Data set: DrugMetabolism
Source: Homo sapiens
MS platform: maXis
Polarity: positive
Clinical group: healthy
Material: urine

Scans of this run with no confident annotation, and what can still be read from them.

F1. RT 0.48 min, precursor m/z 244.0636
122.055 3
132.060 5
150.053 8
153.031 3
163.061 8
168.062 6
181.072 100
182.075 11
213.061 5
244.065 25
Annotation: Formula candidates: C10H14NO4S+ (52% of fragment height). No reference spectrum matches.

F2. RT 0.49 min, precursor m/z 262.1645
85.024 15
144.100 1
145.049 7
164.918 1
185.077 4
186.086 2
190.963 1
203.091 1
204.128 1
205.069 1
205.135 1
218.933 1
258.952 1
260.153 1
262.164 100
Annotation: Best ion formula, uncertain: C12H24NO5+.

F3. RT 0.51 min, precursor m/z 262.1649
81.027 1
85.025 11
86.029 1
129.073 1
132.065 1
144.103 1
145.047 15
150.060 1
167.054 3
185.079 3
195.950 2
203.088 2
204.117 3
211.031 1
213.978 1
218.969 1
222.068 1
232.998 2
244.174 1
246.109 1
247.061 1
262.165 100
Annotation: Best ion formula, uncertain: C12H24NO5+.

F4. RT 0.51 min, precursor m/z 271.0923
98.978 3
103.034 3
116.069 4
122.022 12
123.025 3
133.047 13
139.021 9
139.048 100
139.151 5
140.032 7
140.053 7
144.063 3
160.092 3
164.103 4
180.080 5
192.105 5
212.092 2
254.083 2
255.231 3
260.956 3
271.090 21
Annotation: Likely formula C11H14N2O6 ([M+H]+, ion C11H15N2O6+). This scan alone may not settle the call.
Fragment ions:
- 271.090 C11H15N2O6+ (precursor)
- 140.032 C6H6NO3+ (C5H9NO3 lost)
- 139.048 C6H7N2O2+ (C5H8O4 lost)
- 122.022 C6H4NO2+ (C5H11NO4 lost)
Possible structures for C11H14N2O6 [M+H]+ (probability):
- 1 Beta-ribofuranosylpyridin-4-one 3-carboxamide, NC(=O)c1cn(C2OC(CO)C(O)C2O)ccc1=O, p=0.13
- NC(=O)c1cccn(C2OC(CO)C(O)C2O)c1=O, p=0.05
- something else, p=0.82

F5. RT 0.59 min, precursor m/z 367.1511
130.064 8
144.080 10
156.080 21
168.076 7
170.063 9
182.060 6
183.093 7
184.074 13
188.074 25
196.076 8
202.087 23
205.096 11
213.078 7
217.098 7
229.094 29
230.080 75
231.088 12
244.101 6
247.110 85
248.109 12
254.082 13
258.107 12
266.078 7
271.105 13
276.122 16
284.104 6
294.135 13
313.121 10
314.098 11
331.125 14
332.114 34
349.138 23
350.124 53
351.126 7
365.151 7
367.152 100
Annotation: Mass differences fit NH3 to 350.124, H2O to 349.138, H2O + NH3 to 332.114, C6H10O5 to 205.096. Small ions: 156.080 C11H10N+, 130.064 C9H8N+. Formula candidates: C14H27N2O7S+ (93% of fragment height). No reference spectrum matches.

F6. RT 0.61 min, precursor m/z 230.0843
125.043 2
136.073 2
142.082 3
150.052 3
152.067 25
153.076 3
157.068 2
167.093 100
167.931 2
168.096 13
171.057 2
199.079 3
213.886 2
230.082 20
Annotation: Likely formula C10H15NO3S ([M+H]+, ion C10H16NO3S+). This scan alone may not settle the call.

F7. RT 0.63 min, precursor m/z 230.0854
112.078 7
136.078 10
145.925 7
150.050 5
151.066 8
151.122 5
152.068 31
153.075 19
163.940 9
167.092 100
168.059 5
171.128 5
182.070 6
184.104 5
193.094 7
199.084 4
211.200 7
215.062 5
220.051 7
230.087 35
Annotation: Likely formula C10H15NO3S ([M+H]+, ion C10H16NO3S+). This scan alone may not settle the call.
Fragment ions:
- 152.068 C8H10NO2+ (C2H6OS lost)

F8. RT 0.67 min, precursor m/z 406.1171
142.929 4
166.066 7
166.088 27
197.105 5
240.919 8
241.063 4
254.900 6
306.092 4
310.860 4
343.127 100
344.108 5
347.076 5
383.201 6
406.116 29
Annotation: No formula scored well. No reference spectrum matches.
